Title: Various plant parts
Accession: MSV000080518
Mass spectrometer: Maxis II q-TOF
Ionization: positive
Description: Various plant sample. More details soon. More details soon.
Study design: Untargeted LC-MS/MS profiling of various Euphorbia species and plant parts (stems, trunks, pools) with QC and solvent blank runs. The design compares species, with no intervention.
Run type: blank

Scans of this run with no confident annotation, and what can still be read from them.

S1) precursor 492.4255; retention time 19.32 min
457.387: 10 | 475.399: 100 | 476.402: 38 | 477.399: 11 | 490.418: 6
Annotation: Tentative formulas, best first: C27H58NO6+ (score 0.86, explains 80%). Under C27H58NO6+: fragments: 475.399 C27H55O6+, 457.387 C27H53O5+. Mass differences fit NH3 to 475.399, H2O + NH3 to 457.387.

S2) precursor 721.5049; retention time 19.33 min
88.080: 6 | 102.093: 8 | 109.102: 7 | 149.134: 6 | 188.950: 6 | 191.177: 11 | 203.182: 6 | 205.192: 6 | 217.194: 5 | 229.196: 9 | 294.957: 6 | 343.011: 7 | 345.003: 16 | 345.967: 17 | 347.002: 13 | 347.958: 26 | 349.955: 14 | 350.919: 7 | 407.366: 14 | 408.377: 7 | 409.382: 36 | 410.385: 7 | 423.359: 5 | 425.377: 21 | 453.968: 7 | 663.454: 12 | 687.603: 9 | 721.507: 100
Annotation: By mass alone: 109.102 C8H13+, 102.093 C5H12NO+.

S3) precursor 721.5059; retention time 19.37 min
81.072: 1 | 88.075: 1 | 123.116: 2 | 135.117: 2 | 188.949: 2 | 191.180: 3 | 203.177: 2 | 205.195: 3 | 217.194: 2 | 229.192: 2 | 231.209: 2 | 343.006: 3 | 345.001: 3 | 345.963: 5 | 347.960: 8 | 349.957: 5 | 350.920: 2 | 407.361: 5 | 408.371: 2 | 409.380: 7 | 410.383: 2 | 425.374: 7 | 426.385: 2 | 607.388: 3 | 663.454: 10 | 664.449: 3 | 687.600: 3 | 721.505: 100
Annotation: Best ion formula, uncertain: C44H70N2O4P+. This ion alone may not settle the call.

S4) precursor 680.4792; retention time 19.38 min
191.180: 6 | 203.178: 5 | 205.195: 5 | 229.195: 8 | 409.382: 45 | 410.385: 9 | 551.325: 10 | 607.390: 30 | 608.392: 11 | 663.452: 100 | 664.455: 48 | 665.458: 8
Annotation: Best ion formula, uncertain: C42H67NO4P+. A better scan would help confirm this. (p = 0.76).
Annotated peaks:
- 663.452 = C42H64O4P+ loss of NH3
- 607.390 = C38H56O4P+ loss of C4H11N
- 551.325 = C34H48O4P+ loss of C8H19N
- 409.382 = C30H49+
- 229.195 = C17H25+
- 205.195 = C15H25+
- 203.178 = C15H23+
- 191.180 = C14H23+

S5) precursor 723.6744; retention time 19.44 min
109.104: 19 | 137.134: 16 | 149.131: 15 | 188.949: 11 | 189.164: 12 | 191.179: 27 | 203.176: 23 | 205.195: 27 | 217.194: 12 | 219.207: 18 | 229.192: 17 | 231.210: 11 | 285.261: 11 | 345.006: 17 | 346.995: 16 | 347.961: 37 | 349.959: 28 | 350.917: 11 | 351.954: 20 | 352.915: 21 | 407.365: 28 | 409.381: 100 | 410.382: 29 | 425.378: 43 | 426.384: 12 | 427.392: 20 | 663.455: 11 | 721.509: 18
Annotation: Best ion formula, uncertain: C48H87N2O2+. This ion alone may not settle the call. (p = 0.59).
Annotated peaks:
- 427.392 = C30H51O+
- 425.378 = C30H49O+
- 231.210 = C17H27+
- 219.207 = C11H27N2O2+
- 217.194 = C16H25+
- 205.195 = C15H25+
- 203.176 = C10H23N2O2+
- 191.179 = C14H23+
- 189.164 = C14H21+
- 149.131 = C11H17+
- 137.134 = C10H17+

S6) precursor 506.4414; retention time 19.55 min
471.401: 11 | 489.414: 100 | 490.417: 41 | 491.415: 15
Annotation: Tentative formulas, best first: C28H60NO6+ (score 0.88, explains 92%). The first would be C28H56O6 as [M+NH4]+. Under C28H60NO6+: assigned ions: 489.414 C28H57O6+, 471.401 C28H55O5+. Mass differences fit NH3 to 489.414, H2O + NH3 to 471.401.

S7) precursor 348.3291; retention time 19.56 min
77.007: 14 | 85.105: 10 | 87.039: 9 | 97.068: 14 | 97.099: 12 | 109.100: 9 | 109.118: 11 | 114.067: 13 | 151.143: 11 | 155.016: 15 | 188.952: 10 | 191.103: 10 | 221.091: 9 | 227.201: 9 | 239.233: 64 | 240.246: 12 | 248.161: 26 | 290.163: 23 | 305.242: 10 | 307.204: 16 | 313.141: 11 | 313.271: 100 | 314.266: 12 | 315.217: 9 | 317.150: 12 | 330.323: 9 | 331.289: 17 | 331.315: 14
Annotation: Best ion formula, uncertain: C23H42NO+. This spectrum alone may not be enough to confirm it. Some main peaks are unassigned, so the spectrum may be mixed.

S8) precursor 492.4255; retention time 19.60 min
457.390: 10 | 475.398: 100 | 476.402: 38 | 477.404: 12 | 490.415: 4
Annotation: Tentative formulas, best first: C27H58NO6+ (score 0.87, explains 87%). Under C27H58NO6+: main product ions: 475.398 C27H55O6+, 457.390 C27H53O5+. Mass differences fit NH3 to 475.398.

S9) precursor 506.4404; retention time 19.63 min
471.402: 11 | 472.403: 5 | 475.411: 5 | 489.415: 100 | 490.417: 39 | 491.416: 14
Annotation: Tentative formulas, best first: C28H60NO6+ (score 0.76, explains 80%). The first would be C28H56O6 as [M+NH4]+. Under C28H60NO6+: fragments: 489.415 C28H57O6+, 471.402 C28H55O5+. Mass differences fit NH3 to 489.415, H2O + NH3 to 471.402.

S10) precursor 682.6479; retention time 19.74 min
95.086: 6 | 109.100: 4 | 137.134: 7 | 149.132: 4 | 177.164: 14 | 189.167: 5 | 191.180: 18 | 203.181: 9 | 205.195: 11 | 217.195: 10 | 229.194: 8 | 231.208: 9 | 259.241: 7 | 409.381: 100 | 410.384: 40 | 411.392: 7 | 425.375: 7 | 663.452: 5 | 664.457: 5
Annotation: Likely formula C46H80O2 ([M+NH4]+, ion C46H84NO2+). A better scan would help confirm this. (p = 0.72).
Annotated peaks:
- 425.375 = C30H49O+
- 409.381 = C30H49+
- 259.241 = C19H31+
- 231.208 = C17H27+
- 229.194 = C17H25+
- 217.195 = C16H25+
- 205.195 = C15H25+
- 203.181 = C15H23+
- 191.180 = C14H23+
- 177.164 = C13H21+
- 149.132 = C11H17+
- 137.134 = C10H17+
- 109.100 = C8H13+
- 95.086 = C7H11+

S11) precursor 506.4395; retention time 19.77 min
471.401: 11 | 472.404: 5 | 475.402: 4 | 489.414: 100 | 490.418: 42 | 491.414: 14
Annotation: Tentative formulas, best first: C28H60NO6+ (score 0.84, explains 93%). The first would be C28H56O6 as [M+NH4]+. Under C28H60NO6+: assigned ions: 489.414 C28H57O6+, 475.402 C27H55O6+, 471.401 C28H55O5+. Mass differences fit NH3 to 489.414, H2O + NH3 to 471.401.

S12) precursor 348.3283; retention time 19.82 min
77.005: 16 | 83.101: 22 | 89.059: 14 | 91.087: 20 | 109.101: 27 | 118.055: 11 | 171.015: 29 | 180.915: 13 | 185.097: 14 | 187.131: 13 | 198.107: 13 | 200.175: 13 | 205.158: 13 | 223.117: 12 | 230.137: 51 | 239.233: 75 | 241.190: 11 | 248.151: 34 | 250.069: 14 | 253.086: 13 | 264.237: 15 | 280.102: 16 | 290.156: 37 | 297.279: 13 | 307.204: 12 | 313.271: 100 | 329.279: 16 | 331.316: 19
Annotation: By mass alone: 91.087 C3H11N2O+, 89.059 C4H9O2+.

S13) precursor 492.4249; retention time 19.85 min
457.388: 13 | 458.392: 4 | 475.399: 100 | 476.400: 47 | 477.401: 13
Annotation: Mass differences fit NH3 to 475.399, H2O + NH3 to 457.388.

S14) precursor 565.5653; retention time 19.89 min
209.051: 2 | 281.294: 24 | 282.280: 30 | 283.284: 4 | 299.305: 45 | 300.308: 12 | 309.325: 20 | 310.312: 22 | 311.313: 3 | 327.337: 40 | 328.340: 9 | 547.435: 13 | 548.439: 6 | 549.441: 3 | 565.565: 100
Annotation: [M+H]+ of C36H72N2O2; probably N-[2-(hexadecanoylamino)ethyl]octadecanamide, CCCCCCCCCCCCCCCCCC(=O)NCCNC(=O)CCCCCCCCCCCCCCC or a near isomer. (p = 0.70).
Annotated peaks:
- 565.565 = C36H73N2O2+ precursor
- 327.337 = C20H43N2O+
- 310.312 = C20H40NO+
- 309.325 = C20H41N2+
- 299.305 = C18H39N2O+
- 282.280 = C18H36NO+
- 281.294 = C18H37N2+
Chance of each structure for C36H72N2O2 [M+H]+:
- N-[2-(hexadecanoylamino)ethyl]octadecanamide, CCCCCCCCCCCCCCCCCC(=O)NCCNC(=O)CCCCCCCCCCCCCCC: 0.70
- something else: 0.30

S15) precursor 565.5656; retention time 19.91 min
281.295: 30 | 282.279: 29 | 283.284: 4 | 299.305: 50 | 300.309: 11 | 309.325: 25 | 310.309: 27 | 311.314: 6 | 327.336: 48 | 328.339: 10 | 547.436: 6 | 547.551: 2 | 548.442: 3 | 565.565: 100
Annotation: [M+H]+ of C36H72N2O2; probably N-[2-(hexadecanoylamino)ethyl]octadecanamide, CCCCCCCCCCCCCCCCCC(=O)NCCNC(=O)CCCCCCCCCCCCCCC or a near isomer. (p = 0.71).
Annotated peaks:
- 565.565 = C36H73N2O2+ precursor
- 547.551 = C36H71N2O+ loss of H2O
- 327.336 = C20H43N2O+
- 310.309 = C20H40NO+
- 309.325 = C20H41N2+
- 299.305 = C18H39N2O+
- 282.279 = C18H36NO+
- 281.295 = C18H37N2+
Chance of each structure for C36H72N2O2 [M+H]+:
- N-[2-(hexadecanoylamino)ethyl]octadecanamide, CCCCCCCCCCCCCCCCCC(=O)NCCNC(=O)CCCCCCCCCCCCCCC: 0.71
- something else: 0.29

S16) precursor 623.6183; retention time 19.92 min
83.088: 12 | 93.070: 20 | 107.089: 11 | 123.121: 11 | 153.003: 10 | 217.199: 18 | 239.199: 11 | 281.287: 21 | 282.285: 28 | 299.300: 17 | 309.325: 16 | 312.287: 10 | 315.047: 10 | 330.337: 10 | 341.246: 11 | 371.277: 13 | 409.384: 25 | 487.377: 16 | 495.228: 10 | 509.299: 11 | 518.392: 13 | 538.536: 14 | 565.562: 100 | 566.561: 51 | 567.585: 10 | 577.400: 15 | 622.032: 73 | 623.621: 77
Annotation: By mass alone: 93.070 C7H9+.

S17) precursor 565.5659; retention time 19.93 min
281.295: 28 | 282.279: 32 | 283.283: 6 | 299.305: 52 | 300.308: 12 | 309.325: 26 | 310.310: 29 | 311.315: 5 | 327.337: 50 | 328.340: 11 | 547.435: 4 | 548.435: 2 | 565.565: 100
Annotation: [M+H]+ of C36H72N2O2; probably N-[2-(hexadecanoylamino)ethyl]octadecanamide, CCCCCCCCCCCCCCCCCC(=O)NCCNC(=O)CCCCCCCCCCCCCCC or a near isomer. (p = 0.71).
Annotated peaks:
- 565.565 = C36H73N2O2+ precursor
- 327.337 = C20H43N2O+
- 310.310 = C20H40NO+
- 309.325 = C20H41N2+
- 299.305 = C18H39N2O+
- 282.279 = C18H36NO+
- 281.295 = C18H37N2+
Chance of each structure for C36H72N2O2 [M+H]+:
- N-[2-(hexadecanoylamino)ethyl]octadecanamide, CCCCCCCCCCCCCCCCCC(=O)NCCNC(=O)CCCCCCCCCCCCCCC: 0.71
- something else: 0.29

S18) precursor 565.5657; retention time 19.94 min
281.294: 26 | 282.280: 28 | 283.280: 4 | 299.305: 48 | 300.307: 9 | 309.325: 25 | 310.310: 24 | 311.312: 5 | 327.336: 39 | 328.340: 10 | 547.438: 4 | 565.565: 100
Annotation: [M+H]+ of C36H72N2O2; probably N-[2-(hexadecanoylamino)ethyl]octadecanamide, CCCCCCCCCCCCCCCCCC(=O)NCCNC(=O)CCCCCCCCCCCCCCC or a near isomer. (p = 0.71).
Annotated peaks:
- 565.565 = C36H73N2O2+ precursor
- 327.336 = C20H43N2O+
- 310.310 = C20H40NO+
- 309.325 = C20H41N2+
- 299.305 = C18H39N2O+
- 282.280 = C18H36NO+
- 281.294 = C18H37N2+
Chance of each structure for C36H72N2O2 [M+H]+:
- N-[2-(hexadecanoylamino)ethyl]octadecanamide, CCCCCCCCCCCCCCCCCC(=O)NCCNC(=O)CCCCCCCCCCCCCCC: 0.71
- something else: 0.29

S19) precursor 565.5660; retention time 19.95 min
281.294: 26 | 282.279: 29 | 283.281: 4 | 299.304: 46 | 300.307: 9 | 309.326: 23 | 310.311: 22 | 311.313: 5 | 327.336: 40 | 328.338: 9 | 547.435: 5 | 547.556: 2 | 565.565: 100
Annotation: [M+H]+ of C36H72N2O2; probably N-[2-(hexadecanoylamino)ethyl]octadecanamide, CCCCCCCCCCCCCCCCCC(=O)NCCNC(=O)CCCCCCCCCCCCCCC or a near isomer. (p = 0.71).
Annotated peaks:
- 565.565 = C36H73N2O2+ precursor
- 547.556 = C36H71N2O+ loss of H2O
- 327.336 = C20H43N2O+
- 310.311 = C20H40NO+
- 309.326 = C20H41N2+
- 299.304 = C18H39N2O+
- 282.279 = C18H36NO+
- 281.294 = C18H37N2+
Chance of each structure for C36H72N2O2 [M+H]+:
- N-[2-(hexadecanoylamino)ethyl]octadecanamide, CCCCCCCCCCCCCCCCCC(=O)NCCNC(=O)CCCCCCCCCCCCCCC: 0.71
- something else: 0.29
